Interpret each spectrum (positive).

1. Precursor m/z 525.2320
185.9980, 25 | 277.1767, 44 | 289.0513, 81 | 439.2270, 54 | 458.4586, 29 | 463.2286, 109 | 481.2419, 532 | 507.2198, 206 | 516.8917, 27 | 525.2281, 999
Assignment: C24H38NaO11+; most likely C24H38O11 as [M+Na]+. No structure assigned. Estimated probability 0.89. Retention time: 5.5 min.
Peak formulas, by exact mass: m/z 277.1767 C15H26NaO3+; m/z 463.2286 C23H36NaO8+ loss of CH2O3; m/z 481.2419 C23H38NaO9+ loss of CO2; m/z 507.2198 C24H36NaO10+ loss of H2O; m/z 525.2281 C24H38NaO11+ (precursor)

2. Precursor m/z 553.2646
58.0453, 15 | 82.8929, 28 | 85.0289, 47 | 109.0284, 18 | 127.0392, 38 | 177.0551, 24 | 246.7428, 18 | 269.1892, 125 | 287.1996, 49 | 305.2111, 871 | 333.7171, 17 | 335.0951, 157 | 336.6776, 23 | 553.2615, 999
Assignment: C26H42NaO11+; most likely C26H42O11 as [M+Na]+. No structure assigned. Another ion of the same compound would help confirm this. Estimated probability 0.87. Retention time: 5.5 min.
Peak formulas, by exact mass: m/z 85.0289 C4H5O2+; m/z 127.0392 C6H7O3+; m/z 305.2111 C19H29O3+; m/z 335.0951 C11H20NaO10+; m/z 553.2615 C26H42NaO11+ (precursor)

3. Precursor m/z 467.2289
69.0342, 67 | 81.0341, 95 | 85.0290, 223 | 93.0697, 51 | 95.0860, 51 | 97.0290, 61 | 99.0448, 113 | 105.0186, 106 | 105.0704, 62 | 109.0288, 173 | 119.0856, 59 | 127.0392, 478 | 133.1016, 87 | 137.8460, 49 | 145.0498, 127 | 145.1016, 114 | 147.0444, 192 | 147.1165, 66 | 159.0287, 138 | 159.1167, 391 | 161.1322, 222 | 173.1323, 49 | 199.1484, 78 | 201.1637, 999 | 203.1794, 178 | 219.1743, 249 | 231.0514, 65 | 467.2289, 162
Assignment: Ion formula probably C24H35O9+. A better scan would help confirm this. Estimated probability 0.86. Retention time: 5.6 min.
Peak formulas, by exact mass: m/z 69.0342 C4H5O+; m/z 81.0341 C5H5O+; m/z 85.0290 C4H5O2+; m/z 93.0697 C7H9+; m/z 95.0860 C7H11+; m/z 97.0290 C5H5O2+; m/z 99.0448 C5H7O2+; m/z 105.0186 C3H5O4+; m/z 105.0704 C8H9+; m/z 109.0288 C6H5O2+; m/z 119.0856 C9H11+; m/z 127.0392 C6H7O3+; m/z 133.1016 C10H13+; m/z 145.0498 C6H9O4+; m/z 145.1016 C11H13+; m/z 147.0444 C9H7O2+; m/z 147.1165 C11H15+; m/z 159.0287 C6H7O5+; m/z 159.1167 C12H15+; m/z 161.1322 C12H17+; m/z 173.1323 C13H17+; m/z 199.1484 C15H19+; m/z 201.1637 C15H21+; m/z 203.1794 C15H23+; m/z 219.1743 C15H23O+; m/z 467.2289 C24H35O9+ (precursor)

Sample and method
Source: Dischidia
MS platform: Orbitrap Fusion
Material: leaf
Setting: botanical garden, adult live plants
Data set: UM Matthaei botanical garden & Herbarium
